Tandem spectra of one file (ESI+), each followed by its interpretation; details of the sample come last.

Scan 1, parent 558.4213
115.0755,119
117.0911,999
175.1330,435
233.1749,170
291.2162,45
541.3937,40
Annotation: Tentatively PPG (9), CC(O)COC(C)COC(C)COC(C)COC(C)COC(C)COC(C)COC(C)COC(C)CO (C27H56O10, [M+NH4]+). Observed at 495 s.
Structure candidates for C27H56O10 [M+NH4]+, most likely first: PPG (9), CC(O)COC(C)COC(C)COC(C)COC(C)COC(C)COC(C)COC(C)COC(C)CO: 67%; none of these: 33%
Peak formulas, by exact mass: 115.0755: C6H11O2+; 117.0911: C6H13O2+; 175.1330: C9H19O3+; 233.1749: C12H25O4+; 291.2162: C15H31O5+; 541.3937: C27H57O10+ (NH3 lost)

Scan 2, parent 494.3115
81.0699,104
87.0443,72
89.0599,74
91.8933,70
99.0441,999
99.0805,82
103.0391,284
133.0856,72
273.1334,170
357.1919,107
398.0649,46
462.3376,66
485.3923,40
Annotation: Ion formula probably C27H44NO7+. Observed at 493 s.
Structure candidates, most likely first: COC(=O)CC1CC(O)C(O)C(C=CC(C)=CCC2OC(C)C(NC(=O)C=CC(C)C)CC2C)O1 as [M+H]+: 7%; CC(=O)OC1CC2(C)C(CCC2C2(C)OCCO2)C2CC3OC34CC3(CCC4(C)C12)OCCO3 as [M+NH4]+: 3%; none of these: 90%
Peak formulas, by exact mass: 81.0699: C6H9+; 87.0443: C4H7O2+; 99.0441: C5H7O2+; 99.0805: C6H11O+; 103.0391: C4H7O3+; 273.1334: C13H21O6+; 357.1919: C18H29O7+

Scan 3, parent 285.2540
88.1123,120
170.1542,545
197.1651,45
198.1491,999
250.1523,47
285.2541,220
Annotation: Tentatively N,N'-dipentylhexanediamide, CCCCCNC(=O)CCCCC(=O)NCCCCC (C16H32N2O2, [M+H]+). Likely class: Fatty Acyls. Observed at 480 s.
Structure candidates for C16H32N2O2 [M+H]+, most likely first: N,N'-dipentylhexanediamide, CCCCCNC(=O)CCCCC(=O)NCCCCC: 59%; N,N'-bis(3-methylbutyl)hexanediamide, CC(C)CCNC(=O)CCCCC(=O)NCCC(C)C: 6%; none of these: 35%
Peak formulas, by exact mass: 88.1123: C5H14N+; 170.1542: C10H20NO+; 197.1651: C11H21N2O+ (C5H12O lost); 198.1491: C11H20NO2+ (C5H13N lost); 285.2541: C16H33N2O2+ (precursor)

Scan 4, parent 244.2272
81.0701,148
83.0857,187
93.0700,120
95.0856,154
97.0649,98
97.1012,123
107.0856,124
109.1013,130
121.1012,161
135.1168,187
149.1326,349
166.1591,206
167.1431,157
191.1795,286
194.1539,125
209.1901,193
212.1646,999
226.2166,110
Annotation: Ion formula C14H30NO2+; adduct and structure open. Observed at 489 s.
Peak formulas, by exact mass: 81.0701: C6H9+; 83.0857: C6H11+; 93.0700: C7H9+; 95.0856: C7H11+; 97.0649: C6H9O+; 97.1012: C7H13+; 107.0856: C8H11+; 109.1013: C8H13+; 121.1012: C9H13+; 149.1326: C11H17+ (C3H13NO2 lost); 166.1591: C11H20N+ (C3H10O2 lost); 167.1431: C11H19O+ (C3H11NO lost); 191.1795: C14H23+ (2 H2O + NH3 lost); 209.1901: C14H25O+ (H2O + NH3 lost); 226.2166: C14H28NO+ (H2O lost)

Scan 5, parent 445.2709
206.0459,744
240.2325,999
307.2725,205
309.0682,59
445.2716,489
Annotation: Likely CCCCCCCCCCCC(=O)NCCC[N+](C)(C)CC(O)CS(=O)(=O)[O-] or a close isomer (C20H42N2O5S, [M+Na]+). Observed at 497 s.
Structure candidates for C20H42N2O5S [M+Na]+, most likely first: CCCCCCCCCCCC(=O)NCCC[N+](C)(C)CC(O)CS(=O)(=O)[O-]: 78%; none of these: 22%
Peak formulas, by exact mass: 240.2325: C15H30NO+; 307.2725: C17H36N2NaO+; 445.2716: C20H42N2NaO5S+ (precursor)

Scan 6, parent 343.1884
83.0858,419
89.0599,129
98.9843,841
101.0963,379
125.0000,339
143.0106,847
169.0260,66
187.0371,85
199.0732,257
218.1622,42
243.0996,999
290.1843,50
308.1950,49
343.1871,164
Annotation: Tentatively bis(2-butoxyethyl) 2-hydroxyethyl phosphate, CCCCOCCOP(=O)(OCCO)OCCOCCCC (C14H31O7P, [M+H]+). Observed at 483 s.
Structure candidates for C14H31O7P [M+H]+, most likely first: bis(2-butoxyethyl) 2-hydroxyethyl phosphate, CCCCOCCOP(=O)(OCCO)OCCOCCCC: 63%; CCCCOCCOCCOP(=O)(O)OCCOCCCC (in silico): 5%; none of these: 32%
Peak formulas, by exact mass: 83.0858: C6H11+; 89.0599: C4H9O2+; 98.9843: H4O4P+; 101.0963: C6H13O+; 125.0000: C2H6O4P+; 143.0106: C2H8O5P+; 169.0260: C4H10O5P+; 187.0371: C4H12O6P+; 199.0732: C6H16O5P+; 243.0996: C8H20O6P+; 343.1871: C14H32O7P+ (precursor)

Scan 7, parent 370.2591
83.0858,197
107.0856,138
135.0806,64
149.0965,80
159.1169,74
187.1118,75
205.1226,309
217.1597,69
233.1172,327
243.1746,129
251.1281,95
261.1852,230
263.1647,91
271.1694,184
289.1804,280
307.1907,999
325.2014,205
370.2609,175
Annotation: Ion C20H36NO5+, likely [M+NH4]+ of C20H32O5; structure open. Observed at 486 s.
Peak formulas, by exact mass: 83.0858: C6H11+; 107.0856: C8H11+; 135.0806: C9H11O+; 149.0965: C10H13O+; 159.1169: C12H15+; 187.1118: C13H15O+; 243.1746: C17H23O+; 261.1852: C17H25O2+; 271.1694: C18H23O2+ (C2H13NO3 lost); 289.1804: C18H25O3+ (C2H11NO2 lost); 307.1907: C18H27O4+ (C2H9NO lost); 325.2014: C18H29O5+ (C2H7N lost); 370.2609: C20H36NO5+ (precursor)

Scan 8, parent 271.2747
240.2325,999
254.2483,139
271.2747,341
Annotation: [M+H]+ of C16H34N2O; a weak lead is N-[3-(methylamino)propyl]dodecanamide, CCCCCCCCCCCC(=O)NCCCNC or something close to it. Observed at 482 s.
Structure candidates for C16H34N2O [M+H]+, most likely first: N-[3-(methylamino)propyl]dodecanamide, CCCCCCCCCCCC(=O)NCCCNC: 67%; none of these: 33%
Peak formulas, by exact mass: 240.2325: C15H30NO+ (CH5N lost); 254.2483: C16H32NO+ (NH3 lost); 271.2747: C16H35N2O+ (precursor)

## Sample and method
Source given for the study: Ocean Environmental Samples
Acquired on: Q Exactive
This injection: method: Q Exactive
Dataset: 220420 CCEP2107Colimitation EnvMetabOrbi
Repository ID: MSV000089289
